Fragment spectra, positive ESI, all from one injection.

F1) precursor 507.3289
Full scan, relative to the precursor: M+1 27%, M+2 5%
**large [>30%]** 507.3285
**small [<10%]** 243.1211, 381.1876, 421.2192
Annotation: Ion formula probably C27H48NaO7+. (p = 0.64). It comes off at 559 s. Energy setting: 15.
Peak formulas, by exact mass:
  507.3285 = C27H48NaO7+ precursor
  421.2192 = C21H34NaO7+ (C6H14 lost)
  381.1876 = C18H30NaO7+
  243.1211 = C10H20NaO5+

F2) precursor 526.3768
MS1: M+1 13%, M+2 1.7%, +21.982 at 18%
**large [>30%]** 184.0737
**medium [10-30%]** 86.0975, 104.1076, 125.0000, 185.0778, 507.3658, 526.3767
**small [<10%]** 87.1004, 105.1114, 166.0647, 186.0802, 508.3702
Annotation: Composition C26H55NO7P+; not identified further. The selected precursor is its M+2 isotope peak. (p = 0.95). It comes off at 575 s. Energy setting: 15.

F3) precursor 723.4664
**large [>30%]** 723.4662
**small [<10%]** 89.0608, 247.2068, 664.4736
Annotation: Reads as multiply charged ion. Another ion of the same compound would help confirm this. (p = 0.90) The spectrum may be mixed. It comes off at 548 s. Energy setting: 15.

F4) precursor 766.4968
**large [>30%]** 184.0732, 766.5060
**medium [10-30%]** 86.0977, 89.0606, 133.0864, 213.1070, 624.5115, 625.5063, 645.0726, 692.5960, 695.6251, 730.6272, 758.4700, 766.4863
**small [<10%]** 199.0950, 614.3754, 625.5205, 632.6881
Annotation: Ion formula probably C42H73NO9P+. (p = 0.59) The spectrum may be mixed. It comes off at 584 s. Energy setting: 15.
Peak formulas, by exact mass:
  766.5060 = C42H73NO9P+ precursor
  625.5205 = C41H69O4+
  184.0732 = C5H15NO4P+
  86.0977 = C5H12N+

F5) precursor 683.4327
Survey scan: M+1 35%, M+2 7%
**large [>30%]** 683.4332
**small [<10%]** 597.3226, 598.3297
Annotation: [M+Na]+ of C35H64O11; best candidate, uncertain: CCCCCCCCCc1ccc(OCCOCCOCCOCCOCCOCCOCCOCCOCCOCCO)cc1. Another ion of the same compound would help confirm this. (p = 0.62). It comes off at 556 s. Energy setting: 15.
Peak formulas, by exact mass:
  683.4332 = C35H64NaO11+ precursor
  598.3297 = C29H51NaO11+•
  597.3226 = C29H50NaO11+ (C6H14 lost)

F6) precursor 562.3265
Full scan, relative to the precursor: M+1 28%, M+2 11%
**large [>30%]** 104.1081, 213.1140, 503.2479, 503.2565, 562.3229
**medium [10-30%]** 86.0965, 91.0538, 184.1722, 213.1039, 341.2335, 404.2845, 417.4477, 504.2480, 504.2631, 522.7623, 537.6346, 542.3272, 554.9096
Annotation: Precursor loses C3H9N to 503.2565. Formula: undetermined. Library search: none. It comes off at 576 s. Energy setting: 15.

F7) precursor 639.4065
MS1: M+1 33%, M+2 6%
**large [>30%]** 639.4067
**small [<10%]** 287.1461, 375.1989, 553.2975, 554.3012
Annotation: Ion formula probably C33H60NaO10+. A better scan would help confirm this. (p = 0.70). It comes off at 556 s. Energy setting: 15.
Peak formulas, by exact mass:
  639.4067 = C33H60NaO10+ precursor
  553.2975 = C27H46NaO10+ (C6H14 lost)
  375.1989 = C16H32NaO8+
  287.1461 = C12H24NaO6+

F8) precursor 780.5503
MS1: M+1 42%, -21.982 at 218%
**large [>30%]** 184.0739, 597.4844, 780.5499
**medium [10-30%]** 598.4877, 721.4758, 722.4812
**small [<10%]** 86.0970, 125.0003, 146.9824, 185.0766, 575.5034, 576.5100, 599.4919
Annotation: Ion formula probably C42H80NNaO8P+. (p = 0.62). It comes off at 589 s. Energy setting: 15.
Peak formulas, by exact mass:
  780.5499 = C42H80NNaO8P+ precursor
  721.4758 = C39H71NaO8P+ (C3H9N lost)
  146.9824 = C2H5NaO4P+
  86.0970 = C5H12N+

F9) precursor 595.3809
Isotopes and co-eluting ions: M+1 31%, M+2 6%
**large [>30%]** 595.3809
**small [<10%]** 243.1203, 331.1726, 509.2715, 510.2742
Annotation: Ion formula probably C31H56NaO9+. (p = 0.52). It comes off at 557 s. Energy setting: 15.
Peak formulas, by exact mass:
  595.3809 = C31H56NaO9+ precursor
  509.2715 = C25H42NaO9+ (C6H14 lost)
  331.1726 = C14H28NaO7+
  243.1203 = C10H20NaO5+
Chance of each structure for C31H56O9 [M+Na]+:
  6% CCCCCCC(C)(C)c1ccc(OCCOCCOCCOCCOCCOCCOCCOCCO)cc1
  4% COCCOCCOCCOCCOCCOCCOCCOCCOc1ccc(C(C)(C)CC(C)(C)C)cc1 (in silico)
  90% something else

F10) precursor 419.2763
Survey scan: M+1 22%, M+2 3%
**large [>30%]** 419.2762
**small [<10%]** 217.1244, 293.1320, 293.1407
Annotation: Ion formula probably C23H40NaO5+. A better scan would help confirm this. It comes off at 563 s. Energy setting: 15.

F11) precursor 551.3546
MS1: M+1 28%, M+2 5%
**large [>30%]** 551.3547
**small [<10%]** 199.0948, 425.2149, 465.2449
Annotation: Likely formula C29H52O8 ([M+Na]+, ion C29H52NaO8+). (p = 0.79). It comes off at 560 s. Energy setting: 15.
Peak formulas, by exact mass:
  551.3547 = C29H52NaO8+ precursor
  465.2449 = C23H38NaO8+ (C6H14 lost)
  425.2149 = C20H34NaO8+
  199.0948 = C8H16NaO4+
Chance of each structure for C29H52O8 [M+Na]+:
  46% CCCCCCC(C)(C)c1ccc(OCCOCCOCCOCCOCCOCCOCCO)cc1
  54% something else

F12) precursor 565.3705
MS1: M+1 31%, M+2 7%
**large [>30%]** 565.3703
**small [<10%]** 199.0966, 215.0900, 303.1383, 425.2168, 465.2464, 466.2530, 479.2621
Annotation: Candidate ion formulas, none certain: C30H54NaO8+ (score 0.47, explains 100%). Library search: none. It comes off at 569 s. Energy setting: 15.

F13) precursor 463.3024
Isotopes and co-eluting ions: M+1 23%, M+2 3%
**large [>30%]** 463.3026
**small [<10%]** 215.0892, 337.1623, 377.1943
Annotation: Likely formula C25H44O6 ([M+Na]+, ion C25H44NaO6+). A better scan would help confirm this. (p = 0.91). It comes off at 560 s. Energy setting: 15.
Peak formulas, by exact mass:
  463.3026 = C25H44NaO6+ precursor
  377.1943 = C19H30NaO6+ (C6H14 lost)
  337.1623 = C16H26NaO6+
  215.0892 = C8H16NaO5+
Chance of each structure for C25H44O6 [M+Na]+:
  25% CCCCCCC(C)(C)c1ccc(OCCOCCOCCOCCOCCO)cc1
  3% CCC(C)(CC(C)(C)C)c1ccc(OCCOCCOCCOCCOCCO)cc1 (in silico)
  72% something else

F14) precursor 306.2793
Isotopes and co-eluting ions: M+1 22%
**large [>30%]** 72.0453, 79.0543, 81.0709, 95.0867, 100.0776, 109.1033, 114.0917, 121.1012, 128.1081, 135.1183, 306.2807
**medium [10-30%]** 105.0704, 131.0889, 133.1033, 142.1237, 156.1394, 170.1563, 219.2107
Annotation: A weak lead: FA 18:3 amide of dimethylamine, C20H35NO, [M+H]+. (p = 0.53). It comes off at 583 s. Energy setting: 15.
Peak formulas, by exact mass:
  306.2807 = C20H36NO+ precursor
  219.2107 = C16H27+ (C4H9NO lost)
  156.1394 = C9H18NO+
  142.1237 = C8H16NO+
  128.1081 = C7H14NO+
  121.1012 = C9H13+
  114.0917 = C6H12NO+
  105.0704 = C8H9+
  95.0867 = C7H11+
  81.0709 = C6H9+
  79.0543 = C6H7+
  72.0453 = C3H6NO+

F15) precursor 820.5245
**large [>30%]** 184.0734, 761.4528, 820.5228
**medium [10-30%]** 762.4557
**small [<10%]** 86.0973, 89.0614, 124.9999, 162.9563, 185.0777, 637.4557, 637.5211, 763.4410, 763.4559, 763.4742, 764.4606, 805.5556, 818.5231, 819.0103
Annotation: Precursor loses C3H9N to 761.4528. Formula: undetermined. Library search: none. The spectrum may be mixed. It comes off at 583 s. Energy setting: 15.

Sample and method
MS platform: Waters SYNAPT G2-S
